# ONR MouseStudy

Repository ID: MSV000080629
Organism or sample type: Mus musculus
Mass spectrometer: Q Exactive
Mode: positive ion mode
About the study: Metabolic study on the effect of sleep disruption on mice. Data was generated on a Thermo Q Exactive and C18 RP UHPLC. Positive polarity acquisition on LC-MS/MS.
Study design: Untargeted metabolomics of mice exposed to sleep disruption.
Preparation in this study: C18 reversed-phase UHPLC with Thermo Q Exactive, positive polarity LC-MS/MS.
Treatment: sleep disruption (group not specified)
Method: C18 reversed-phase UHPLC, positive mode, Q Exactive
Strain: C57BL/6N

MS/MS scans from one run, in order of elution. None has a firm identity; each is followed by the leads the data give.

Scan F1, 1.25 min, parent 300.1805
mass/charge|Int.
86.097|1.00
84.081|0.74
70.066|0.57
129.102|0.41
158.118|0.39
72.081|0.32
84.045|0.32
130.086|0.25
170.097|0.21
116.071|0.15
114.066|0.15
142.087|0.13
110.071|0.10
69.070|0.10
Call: Fragments: 158.118 C8H16NO2+, 86.097 C5H12N+, 84.081 C5H10N+, 70.066 C4H8N+. Tentative composition C15H26NO5+.

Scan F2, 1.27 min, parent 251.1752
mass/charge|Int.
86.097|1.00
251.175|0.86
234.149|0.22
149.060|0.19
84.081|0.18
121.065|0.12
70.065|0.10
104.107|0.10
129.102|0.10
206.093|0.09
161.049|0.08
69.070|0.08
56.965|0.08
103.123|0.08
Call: Neutral losses: NH3 to 234.149. Fragment formulas: 234.149 C14H20NO2+, 149.060 C9H9O2+, 121.065 C8H9O+, 86.097 C5H12N+, 84.081 C5H10N+, 70.065 C4H8N+. Ion C14H23N2O2+, likely [M+H]+ of C14H22N2O2; structure open.
Structure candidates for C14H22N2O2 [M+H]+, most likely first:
- NCCCCCNC(=O)CCc1ccccc1O (in silico), p=6%
- NCCCCCNC(=O)CCc1ccc(O)cc1 (in silico), p=5%
- not listed, p=89%

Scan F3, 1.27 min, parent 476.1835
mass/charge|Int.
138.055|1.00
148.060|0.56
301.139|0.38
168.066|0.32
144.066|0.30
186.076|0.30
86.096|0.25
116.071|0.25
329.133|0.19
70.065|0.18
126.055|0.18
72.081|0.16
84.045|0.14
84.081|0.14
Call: Fragments with one fitting formula: 144.066 C6H10NO3+, 126.055 C6H8NO2+, 116.071 C5H10NO2+, 86.096 C5H12N+, 84.081 C5H10N+, 84.045 C4H6NO+, 72.081 C4H10N+, 70.065 C4H8N+. No confident formula. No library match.
